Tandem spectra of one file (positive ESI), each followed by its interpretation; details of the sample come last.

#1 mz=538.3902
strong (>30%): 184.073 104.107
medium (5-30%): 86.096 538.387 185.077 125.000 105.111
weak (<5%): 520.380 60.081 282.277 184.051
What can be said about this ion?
Tentatively the lipid LPC 19:0 (C27H56NO7P, [M+H]+). Elutes at 336 s.
Peak assignments: 538.387: C27H57NO7P+ precursor | 520.380: C27H55NO6P+ loss of H2O | 282.277: C18H36NO+ | 184.073: C5H15NO4P+ | 125.000: C2H6O4P+ | 104.107: C5H14NO+ | 86.096: C5H12N+ | 60.081: C3H10N+

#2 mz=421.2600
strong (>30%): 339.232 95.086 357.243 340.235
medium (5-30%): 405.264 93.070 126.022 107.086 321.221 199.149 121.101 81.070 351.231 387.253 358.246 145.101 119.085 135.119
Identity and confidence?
Ion C24H37O6+, likely [M+H]+ of C24H36O6; structure open. Class: Steroids and steroid derivatives. Elutes at 269 s.
Peak assignments: 357.243: C23H33O3+ loss of CH2O2 + H2O | 339.232: C23H31O2+ loss of CH6O4 | 321.221: C23H29O+ | 199.149: C15H19+ | 145.101: C11H13+ | 121.101: C9H13+ | 119.085: C9H11+ | 107.086: C8H11+ | 95.086: C7H11+ | 93.070: C7H9+ | 81.070: C6H9+

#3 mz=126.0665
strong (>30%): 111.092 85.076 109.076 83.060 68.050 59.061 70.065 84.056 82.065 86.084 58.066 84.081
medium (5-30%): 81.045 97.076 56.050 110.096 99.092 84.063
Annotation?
Ion C5H8N3O+, likely [M+H]+ of C5H7N3O; structure open. Elutes at 402 s.

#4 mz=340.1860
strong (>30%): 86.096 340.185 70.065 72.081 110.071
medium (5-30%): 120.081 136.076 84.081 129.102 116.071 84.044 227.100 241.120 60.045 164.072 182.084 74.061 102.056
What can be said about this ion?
Ranked ion formulas (unconfirmed): C16H26N3O5+ 0.63. If right, neutral C16H25N3O5, [M+H]+. Under C16H26N3O5+: fragment formulas: 136.076 C8H10NO+, 129.102 C6H13N2O+, 120.081 C8H10N+, 116.071 C5H10NO2+, 110.071 C5H8N3+, 102.056 C4H8NO2+, 86.096 C5H12N+, 84.081 C5H10N+, 84.044 C4H6NO+, 74.061 C3H8NO+, 72.081 C4H10N+, 70.065 C4H8N+, 60.045 C2H6NO+. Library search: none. Elutes at 110 s.

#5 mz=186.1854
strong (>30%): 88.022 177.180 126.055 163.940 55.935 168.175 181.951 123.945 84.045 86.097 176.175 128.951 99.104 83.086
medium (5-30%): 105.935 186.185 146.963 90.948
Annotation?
Ion C11H24NO+, likely [M+H]+ of C11H23NO; structure open. Some main peaks are unassigned, so the spectrum may be mixed. Elutes at 152 s.

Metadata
Sample origin: Mus musculus
Instrument: Q-Exactive
Study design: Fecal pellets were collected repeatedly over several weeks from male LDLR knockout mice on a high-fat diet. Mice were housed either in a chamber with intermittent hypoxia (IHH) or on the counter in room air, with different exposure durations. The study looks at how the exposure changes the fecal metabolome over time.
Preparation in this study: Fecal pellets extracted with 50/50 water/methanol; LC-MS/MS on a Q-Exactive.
Sample: genotype: LDLR knockout; medium: high-fat diet; extract: 50/50 water/methanol; latitude and longitude as deposited: 32.84 N, 117.26 W; cage: 4; treatment: room air control; setting: On counter; material: feces; time: collection 5; dose: 8 weeks
Dataset: Mouse Fecal Metabolites
Repository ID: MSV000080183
